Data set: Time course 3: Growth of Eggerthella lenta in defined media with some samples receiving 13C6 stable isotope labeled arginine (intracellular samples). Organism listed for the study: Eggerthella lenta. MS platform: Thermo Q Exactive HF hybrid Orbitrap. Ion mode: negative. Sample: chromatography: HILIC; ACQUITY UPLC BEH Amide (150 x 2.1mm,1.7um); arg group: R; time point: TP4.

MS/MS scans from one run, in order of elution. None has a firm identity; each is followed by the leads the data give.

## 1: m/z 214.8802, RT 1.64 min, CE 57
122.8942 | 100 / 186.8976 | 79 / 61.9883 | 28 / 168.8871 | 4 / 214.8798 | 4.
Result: Likely inorganic or metal-containing ion. Estimated probability 0.80.

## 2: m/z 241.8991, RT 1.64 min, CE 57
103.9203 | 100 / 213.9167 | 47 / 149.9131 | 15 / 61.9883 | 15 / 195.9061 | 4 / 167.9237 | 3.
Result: Likely inorganic or metal-containing ion. Estimated probability 0.80.

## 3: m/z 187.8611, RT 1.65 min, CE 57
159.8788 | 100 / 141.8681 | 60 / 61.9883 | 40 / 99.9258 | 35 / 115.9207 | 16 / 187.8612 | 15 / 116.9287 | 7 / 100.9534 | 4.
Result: Likely inorganic or metal-containing ion. Estimated probability 0.80.

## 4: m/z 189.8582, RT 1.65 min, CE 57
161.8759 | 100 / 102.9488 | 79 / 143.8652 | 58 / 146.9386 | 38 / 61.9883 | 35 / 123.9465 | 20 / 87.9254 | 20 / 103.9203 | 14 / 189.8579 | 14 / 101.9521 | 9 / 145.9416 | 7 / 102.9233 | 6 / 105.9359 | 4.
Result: Likely inorganic or metal-containing ion. Estimated probability 0.80.

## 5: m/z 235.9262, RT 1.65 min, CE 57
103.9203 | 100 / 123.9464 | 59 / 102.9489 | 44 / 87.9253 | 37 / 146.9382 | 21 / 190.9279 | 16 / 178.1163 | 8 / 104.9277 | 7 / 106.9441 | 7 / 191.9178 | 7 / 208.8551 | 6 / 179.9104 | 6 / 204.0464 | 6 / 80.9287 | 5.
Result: Likely inorganic or metal-containing ion. Estimated probability 0.80.

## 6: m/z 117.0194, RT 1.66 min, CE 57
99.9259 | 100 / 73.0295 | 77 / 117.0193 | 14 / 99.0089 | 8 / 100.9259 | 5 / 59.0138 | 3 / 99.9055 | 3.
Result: [M-H]- of C4H6O4, probably Succinic acid, O=C(O)CCC(=O)O.

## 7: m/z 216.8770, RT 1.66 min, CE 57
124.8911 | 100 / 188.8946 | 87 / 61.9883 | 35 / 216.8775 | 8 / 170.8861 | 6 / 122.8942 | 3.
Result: Likely inorganic or metal-containing ion. Estimated probability 0.80.

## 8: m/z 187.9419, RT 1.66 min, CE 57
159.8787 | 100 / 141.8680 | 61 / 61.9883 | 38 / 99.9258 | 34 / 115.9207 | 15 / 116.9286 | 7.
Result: Likely inorganic or metal-containing ion. Estimated probability 0.80. The spectrum may be mixed.

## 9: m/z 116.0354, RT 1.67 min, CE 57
99.9259 | 100 / 73.0296 | 63 (C3H5O2- (loss of HNCO)) / 98.0247 | 39 (C4H4NO2- (loss of H2O)) / 72.0455 | 26 (C3H6NO- (loss of CO2)) / 116.0349 | 19 (precursor) / 89.0142 | 10 / 99.0086 | 7 (C4H3O3- (loss of NH3)) / 70.0296 | 6 (C3H4NO- (loss of CH2O2)) / 88.0405 | 5 (C3H6NO2- (loss of CO)) / 66.9003 | 4.
Result: Composition C4H6NO3-; not identified further. Estimated probability 1.00.

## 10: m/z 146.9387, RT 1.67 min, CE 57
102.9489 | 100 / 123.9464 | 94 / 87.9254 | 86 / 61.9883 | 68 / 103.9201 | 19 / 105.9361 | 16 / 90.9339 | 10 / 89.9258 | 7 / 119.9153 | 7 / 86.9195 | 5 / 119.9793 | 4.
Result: Likely inorganic or metal-containing ion. Estimated probability 0.80.

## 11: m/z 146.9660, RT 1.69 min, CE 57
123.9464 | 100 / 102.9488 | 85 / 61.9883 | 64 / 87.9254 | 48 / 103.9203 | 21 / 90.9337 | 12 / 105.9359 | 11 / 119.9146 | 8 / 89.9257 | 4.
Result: Likely inorganic or metal-containing ion. Estimated probability 0.80. The spectrum may be mixed.

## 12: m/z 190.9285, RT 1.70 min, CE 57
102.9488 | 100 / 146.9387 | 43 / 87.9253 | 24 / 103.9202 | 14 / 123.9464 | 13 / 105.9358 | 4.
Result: Likely inorganic or metal-containing ion. Estimated probability 0.80.

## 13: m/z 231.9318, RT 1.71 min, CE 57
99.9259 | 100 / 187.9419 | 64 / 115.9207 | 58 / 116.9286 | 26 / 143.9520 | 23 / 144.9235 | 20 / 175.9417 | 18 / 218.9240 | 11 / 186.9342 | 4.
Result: Likely inorganic or metal-containing ion. Estimated probability 0.80.

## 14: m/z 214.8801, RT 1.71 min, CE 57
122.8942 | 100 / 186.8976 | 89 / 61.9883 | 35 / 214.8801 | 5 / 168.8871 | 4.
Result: Likely inorganic or metal-containing ion. Estimated probability 0.80.

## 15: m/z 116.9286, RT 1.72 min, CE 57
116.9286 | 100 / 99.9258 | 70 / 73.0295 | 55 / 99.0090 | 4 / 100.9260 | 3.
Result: No annotation. The spectrum may be mixed.

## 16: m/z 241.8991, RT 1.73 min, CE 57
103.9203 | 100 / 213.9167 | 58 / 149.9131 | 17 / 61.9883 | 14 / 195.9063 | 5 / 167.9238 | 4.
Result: Likely inorganic or metal-containing ion. Estimated probability 0.80.

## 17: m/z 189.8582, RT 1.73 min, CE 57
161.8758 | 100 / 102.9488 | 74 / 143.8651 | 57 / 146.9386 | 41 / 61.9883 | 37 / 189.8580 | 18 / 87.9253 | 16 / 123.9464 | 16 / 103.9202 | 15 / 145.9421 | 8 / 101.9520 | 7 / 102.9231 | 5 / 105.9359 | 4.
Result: Likely inorganic or metal-containing ion. Estimated probability 0.80.

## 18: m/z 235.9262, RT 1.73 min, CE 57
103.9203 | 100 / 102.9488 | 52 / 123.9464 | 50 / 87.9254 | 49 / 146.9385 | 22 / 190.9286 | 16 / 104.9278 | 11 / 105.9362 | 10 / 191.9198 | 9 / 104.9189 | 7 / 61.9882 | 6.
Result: Likely inorganic or metal-containing ion. Estimated probability 0.80.

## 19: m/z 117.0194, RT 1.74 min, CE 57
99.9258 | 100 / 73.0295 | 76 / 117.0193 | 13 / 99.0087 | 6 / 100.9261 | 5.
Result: [M-H]- of C4H6O4, probably Succinic acid, O=C(O)CCC(=O)O.

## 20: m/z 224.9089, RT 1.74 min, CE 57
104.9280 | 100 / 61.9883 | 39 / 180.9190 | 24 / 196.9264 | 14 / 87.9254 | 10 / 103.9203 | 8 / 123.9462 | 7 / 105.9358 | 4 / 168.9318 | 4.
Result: Likely inorganic or metal-containing ion. Estimated probability 0.80.

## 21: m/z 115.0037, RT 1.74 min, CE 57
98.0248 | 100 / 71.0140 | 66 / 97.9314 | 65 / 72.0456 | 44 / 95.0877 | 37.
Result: Composition C4H3O4-; not identified further. Some main peaks are unassigned, so the spectrum may be mixed. The spectrum may be mixed.

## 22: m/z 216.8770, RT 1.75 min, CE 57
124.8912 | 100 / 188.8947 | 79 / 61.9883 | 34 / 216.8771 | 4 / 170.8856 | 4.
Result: Likely inorganic or metal-containing ion. Estimated probability 0.80.

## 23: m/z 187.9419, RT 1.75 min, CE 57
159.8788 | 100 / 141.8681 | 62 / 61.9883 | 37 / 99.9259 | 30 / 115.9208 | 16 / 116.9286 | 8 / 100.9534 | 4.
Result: Likely inorganic or metal-containing ion. Estimated probability 0.80. The spectrum may be mixed.

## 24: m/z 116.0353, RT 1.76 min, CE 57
99.9258 | 100 / 73.0295 | 49 (C3H5O2- (loss of HNCO)) / 98.0249 | 42 (C4H4NO2- (loss of H2O)) / 72.0455 | 25 (C3H6NO- (loss of CO2)) / 116.0351 | 15 (precursor) / 99.0086 | 9 (C4H3O3- (loss of NH3)) / 89.0147 | 8 / 87.8665 | 4 / 84.9006 | 3.
Result: Composition C4H6NO3-; not identified further. Estimated probability 1.00.

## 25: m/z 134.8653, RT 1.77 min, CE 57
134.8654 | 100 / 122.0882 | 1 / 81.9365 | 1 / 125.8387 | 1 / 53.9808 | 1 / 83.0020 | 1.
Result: Likely inorganic or metal-containing ion. Estimated probability 0.65.

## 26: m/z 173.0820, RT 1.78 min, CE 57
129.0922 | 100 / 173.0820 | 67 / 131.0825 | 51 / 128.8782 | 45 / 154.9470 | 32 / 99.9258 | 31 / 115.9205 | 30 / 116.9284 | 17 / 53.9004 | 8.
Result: C8H13O4-; most likely C8H14O4 as [M-H]-. No structure assigned. Some main peaks are unassigned, so the spectrum may be mixed.

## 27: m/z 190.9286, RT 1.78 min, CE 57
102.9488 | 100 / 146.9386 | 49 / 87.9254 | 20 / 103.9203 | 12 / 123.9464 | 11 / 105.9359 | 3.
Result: Likely inorganic or metal-containing ion. Estimated probability 0.80.

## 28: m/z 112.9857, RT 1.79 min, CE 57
68.9958 | 100 (CF3- (loss of CO2)) / 112.9854 | 3 (precursor).
Result: [M-H]- of C2HF3O2, probably Trifluoroacetic acid, O=C(O)C(F)(F)F. Class: Carboxylic acids and derivatives. This scan alone may not settle the call. Estimated probability 0.72.
Possible structures for C2HF3O2 [M-H]- (probability): 72% Trifluoroacetic acid, O=C(O)C(F)(F)F; 28% something else

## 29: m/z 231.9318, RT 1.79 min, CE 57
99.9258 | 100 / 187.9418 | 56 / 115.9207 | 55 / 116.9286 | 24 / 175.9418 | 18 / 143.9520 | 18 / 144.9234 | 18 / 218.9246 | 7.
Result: Likely inorganic or metal-containing ion. Estimated probability 0.80.
